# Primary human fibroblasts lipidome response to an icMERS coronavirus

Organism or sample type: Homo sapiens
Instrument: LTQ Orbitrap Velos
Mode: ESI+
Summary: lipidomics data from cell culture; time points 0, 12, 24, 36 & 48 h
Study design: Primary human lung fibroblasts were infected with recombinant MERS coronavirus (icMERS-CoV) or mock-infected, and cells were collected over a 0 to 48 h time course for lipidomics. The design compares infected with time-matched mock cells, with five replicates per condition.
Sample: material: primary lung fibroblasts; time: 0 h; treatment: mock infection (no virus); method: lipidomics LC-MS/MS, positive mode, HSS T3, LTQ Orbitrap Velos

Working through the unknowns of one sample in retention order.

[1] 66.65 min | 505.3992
95.0851: 31 [C7H11+], 97.1008: 21 [C7H13+], 99.0802: 7 [C6H11O+], 109.1009: 46 [C8H13+], 111.1167: 17 [C8H15+], 121.1007: 16 [C9H13+],
123.1165: 41 [C9H15+], 124.1118: 17 [C8H14N+], 128.1448: 9, 137.1319: 18 [C10H17+], 149.1331: 13 [C11H17+], 151.1480: 28 [C11H19+],
163.1476: 7 [C12H19+], 165.1640: 10 [C12H21+], 180.1746: 36 [C12H22N+], 208.2049: 20 [C14H26N+], 222.2209: 12 [C15H28N+], 236.2373: 99 [C16H30N+],
237.2410: 9, 250.2531: 100 [C17H32N+], 251.2560: 14, 257.7807: 6, 264.2679: 12 [C18H34N+], 296.9580: 6,
329.0484: 6, 490.8833: 7
-> Best ion formula, uncertain: C30H53N2O4+. A better scan would help confirm this.

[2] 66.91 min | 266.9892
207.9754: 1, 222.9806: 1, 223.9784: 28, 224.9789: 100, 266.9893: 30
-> Reads as inorganic or metal-containing ion.

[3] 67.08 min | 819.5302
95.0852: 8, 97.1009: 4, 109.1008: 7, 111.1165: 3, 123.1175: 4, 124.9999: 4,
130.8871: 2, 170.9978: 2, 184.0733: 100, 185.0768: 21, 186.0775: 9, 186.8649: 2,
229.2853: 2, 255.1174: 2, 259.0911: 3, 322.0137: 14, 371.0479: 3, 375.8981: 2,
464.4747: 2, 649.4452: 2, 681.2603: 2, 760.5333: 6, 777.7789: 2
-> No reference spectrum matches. No confident formula. Low-mass fragments fit 109.1008 C8H13+, 95.0852 C7H11+.

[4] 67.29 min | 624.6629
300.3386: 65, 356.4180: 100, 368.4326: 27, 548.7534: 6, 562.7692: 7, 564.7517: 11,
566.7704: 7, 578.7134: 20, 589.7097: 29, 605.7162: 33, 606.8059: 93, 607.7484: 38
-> Reads as inorganic or metal-containing ion.

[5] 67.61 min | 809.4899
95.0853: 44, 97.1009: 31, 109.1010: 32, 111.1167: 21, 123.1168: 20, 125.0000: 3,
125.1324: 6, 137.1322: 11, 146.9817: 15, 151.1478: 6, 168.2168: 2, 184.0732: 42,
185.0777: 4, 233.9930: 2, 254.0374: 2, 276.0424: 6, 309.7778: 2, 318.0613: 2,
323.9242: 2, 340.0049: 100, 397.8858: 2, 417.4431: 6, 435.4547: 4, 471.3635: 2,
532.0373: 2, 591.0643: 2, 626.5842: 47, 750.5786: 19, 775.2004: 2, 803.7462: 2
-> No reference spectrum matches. No confident formula. Low-mass fragments fit 151.1478 C11H19+, 137.1322 C10H17+, 125.1324 C9H17+, 123.1168 C9H15+, 111.1167 C8H15+, 109.1010 C8H13+, 97.1009 C7H13+, 95.0853 C7H11+.

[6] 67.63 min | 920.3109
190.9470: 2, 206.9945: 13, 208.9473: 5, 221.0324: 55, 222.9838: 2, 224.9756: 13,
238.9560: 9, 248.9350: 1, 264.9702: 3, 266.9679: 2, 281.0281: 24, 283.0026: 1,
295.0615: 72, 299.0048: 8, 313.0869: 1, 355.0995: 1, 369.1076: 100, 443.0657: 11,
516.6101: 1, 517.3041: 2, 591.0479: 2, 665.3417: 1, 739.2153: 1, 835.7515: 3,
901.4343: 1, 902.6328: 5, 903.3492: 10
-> Reads as siloxane background ion. A better scan would help confirm this.

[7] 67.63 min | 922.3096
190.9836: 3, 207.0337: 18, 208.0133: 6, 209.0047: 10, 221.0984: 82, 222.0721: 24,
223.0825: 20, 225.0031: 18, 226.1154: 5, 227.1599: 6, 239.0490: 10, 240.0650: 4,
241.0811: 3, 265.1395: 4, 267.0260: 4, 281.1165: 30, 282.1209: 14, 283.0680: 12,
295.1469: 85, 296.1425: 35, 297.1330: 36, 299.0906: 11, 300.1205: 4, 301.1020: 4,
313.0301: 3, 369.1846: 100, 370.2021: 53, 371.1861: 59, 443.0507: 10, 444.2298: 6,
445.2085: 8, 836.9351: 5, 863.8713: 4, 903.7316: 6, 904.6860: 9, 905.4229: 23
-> Reads as siloxane background ion. A better scan would help confirm this.

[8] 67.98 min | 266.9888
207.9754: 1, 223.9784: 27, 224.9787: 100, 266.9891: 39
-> Reads as inorganic or metal-containing ion.
